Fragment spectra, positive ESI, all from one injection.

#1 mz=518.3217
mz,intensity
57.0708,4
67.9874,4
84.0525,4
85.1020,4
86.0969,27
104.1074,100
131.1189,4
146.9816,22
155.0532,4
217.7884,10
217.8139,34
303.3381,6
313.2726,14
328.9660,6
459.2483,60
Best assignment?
Probably LPC 16:0, C24H50NO7P, as [M+Na]+. Retention 333 s.
Peak assignments: m/z 57.0708 C4H9+; m/z 85.1020 C6H13+; m/z 86.0969 C5H12N+; m/z 104.1074 C5H14NO+; m/z 146.9816 C2H5NaO4P+; m/z 459.2483 C21H41NaO7P+

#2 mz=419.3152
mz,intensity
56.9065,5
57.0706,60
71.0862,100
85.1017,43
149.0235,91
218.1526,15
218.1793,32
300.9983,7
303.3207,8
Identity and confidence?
C26H43O4+; most likely C26H42O4 as [M+H]+. No structure assigned. Retention 332 s.
Peak assignments: m/z 57.0706 C4H9+; m/z 71.0862 C5H11+; m/z 85.1017 C6H13+; m/z 149.0235 C8H5O3+
Chance of each structure for C26H42O4 [M+H]+: 0.30 Diisononyl phthalate, CC(C)CCCCCCOC(=O)c1ccccc1C(=O)OCCCCCCC(C)C; 0.05 Bis(3,5,5-trimethylhexyl) phthalate, CC(CCOC(=O)c1ccccc1C(=O)OCCC(C)CC(C)(C)C)CC(C)(C)C; 0.03 bis(2,4-dimethylheptyl) benzene-1,2-dicarboxylate, CCCC(C)CC(C)COC(=O)c1ccccc1C(=O)OCC(C)CC(C)CCC; 0.62 not listed

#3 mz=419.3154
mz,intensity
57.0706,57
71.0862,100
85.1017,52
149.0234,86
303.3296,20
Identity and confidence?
C26H43O4+; most likely C26H42O4 as [M+H]+. No structure assigned. Likely class: Benzene and substituted derivatives. Retention 327 s.
Peak assignments: m/z 57.0706 C4H9+; m/z 71.0862 C5H11+; m/z 85.1017 C6H13+; m/z 149.0234 C8H5O3+
Chance of each structure for C26H42O4 [M+H]+: 0.30 Diisononyl phthalate, CC(C)CCCCCCOC(=O)c1ccccc1C(=O)OCCCCCCC(C)C; 0.05 Bis(3,5,5-trimethylhexyl) phthalate, CC(CCOC(=O)c1ccccc1C(=O)OCCC(C)CC(C)(C)C)CC(C)(C)C; 0.03 bis(2,4-dimethylheptyl) benzene-1,2-dicarboxylate, CCCC(C)CC(C)COC(=O)c1ccccc1C(=O)OCC(C)CC(C)CCC; 0.62 not listed

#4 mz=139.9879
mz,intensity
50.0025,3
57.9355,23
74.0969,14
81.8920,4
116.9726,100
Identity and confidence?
Likely inorganic or metal-containing ion. Retention 317 s.

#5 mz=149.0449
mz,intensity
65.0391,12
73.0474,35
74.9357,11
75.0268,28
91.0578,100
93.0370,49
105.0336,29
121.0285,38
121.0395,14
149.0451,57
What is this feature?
Low-mass fragments fit 121.0395 C6H5N2O+. Retention 325 s.

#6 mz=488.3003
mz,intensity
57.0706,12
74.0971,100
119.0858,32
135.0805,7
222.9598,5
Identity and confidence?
Best ion formula, uncertain: C28H42NO6+. A better scan would help confirm this. Retention 322 s.
Peak assignments: m/z 57.0706 C4H9+; m/z 74.0971 C4H12N+; m/z 119.0858 C9H11+; m/z 135.0805 C9H11O+

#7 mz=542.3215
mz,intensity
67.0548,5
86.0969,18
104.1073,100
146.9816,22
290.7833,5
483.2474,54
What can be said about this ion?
C26H50NNaO7P+; most likely C26H50NO7P as [M+Na]+. No structure assigned. Retention 329 s.
Peak assignments: m/z 67.0548 C5H7+; m/z 86.0969 C5H12N+; m/z 104.1073 C5H14NO+; m/z 146.9816 C2H5NaO4P+

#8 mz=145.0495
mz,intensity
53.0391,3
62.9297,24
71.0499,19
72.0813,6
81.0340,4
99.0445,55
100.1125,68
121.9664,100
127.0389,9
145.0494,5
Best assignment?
The ion is C6H9O4+. May be an in-source fragment. Some main peaks are unassigned, so the spectrum may be mixed. Retention 335 s.

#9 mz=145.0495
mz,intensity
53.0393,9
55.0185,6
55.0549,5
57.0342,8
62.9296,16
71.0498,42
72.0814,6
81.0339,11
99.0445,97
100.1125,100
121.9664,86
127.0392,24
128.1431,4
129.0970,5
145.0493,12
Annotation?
The ion is C6H9O4+. May be an in-source fragment. Some main peaks are unassigned, so the spectrum may be mixed. Retention 324 s.

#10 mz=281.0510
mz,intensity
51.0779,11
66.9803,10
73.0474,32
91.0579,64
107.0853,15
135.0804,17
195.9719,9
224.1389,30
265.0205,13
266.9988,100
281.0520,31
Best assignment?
Likely siloxane background ion. Retention 330 s.

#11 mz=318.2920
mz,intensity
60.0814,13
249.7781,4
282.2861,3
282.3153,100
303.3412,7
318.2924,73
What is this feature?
Best ion formula, uncertain: C19H41ClN+. Retention 327 s.
Peak assignments: m/z 60.0814 C3H10N+; m/z 282.3153 C19H40N+; m/z 318.2924 C19H41ClN+ (precursor)
Chance of each structure for C19H41ClN [M]+: 0.09 1-chlorohexadecyl(trimethyl)azanium, CCCCCCCCCCCCCCCC(Cl)[N+](C)(C)C; 0.05 16-chlorohexadecyl(trimethyl)azanium, C[N+](C)(C)CCCCCCCCCCCCCCCCCl; 0.03 CCCCCCCCCCCCCCC(Cl)C[N+](C)(C)C (in silico); 0.83 not listed

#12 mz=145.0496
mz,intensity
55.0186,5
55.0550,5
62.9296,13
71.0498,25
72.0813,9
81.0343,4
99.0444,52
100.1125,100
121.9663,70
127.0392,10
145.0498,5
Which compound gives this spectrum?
The ion is C6H9O4+. May be an in-source fragment. Some main peaks are unassigned, so the spectrum may be mixed. Retention 330 s.

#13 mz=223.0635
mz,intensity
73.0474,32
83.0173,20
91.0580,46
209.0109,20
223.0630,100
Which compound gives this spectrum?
Likely metal adduct ion. A better scan would help confirm this. Retention 325 s.

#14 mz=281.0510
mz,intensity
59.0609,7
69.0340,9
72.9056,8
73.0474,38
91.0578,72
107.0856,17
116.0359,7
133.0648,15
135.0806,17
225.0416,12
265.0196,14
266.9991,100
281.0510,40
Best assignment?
Likely siloxane background ion. Retention 319 s.

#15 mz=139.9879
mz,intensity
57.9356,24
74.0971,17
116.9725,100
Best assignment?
Likely inorganic or metal-containing ion. A better scan would help confirm this. Retention 329 s.

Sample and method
Organisms in the study include: Botrytis cinerea, Bacillus subtilis
Instrument: Q Exactive HF
Study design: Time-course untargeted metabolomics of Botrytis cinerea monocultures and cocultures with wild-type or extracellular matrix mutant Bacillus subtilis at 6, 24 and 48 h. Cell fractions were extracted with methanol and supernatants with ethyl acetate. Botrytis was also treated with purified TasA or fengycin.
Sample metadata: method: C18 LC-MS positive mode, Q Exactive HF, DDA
Data set: Botrytis-Bacillus - Interaction
Keywords: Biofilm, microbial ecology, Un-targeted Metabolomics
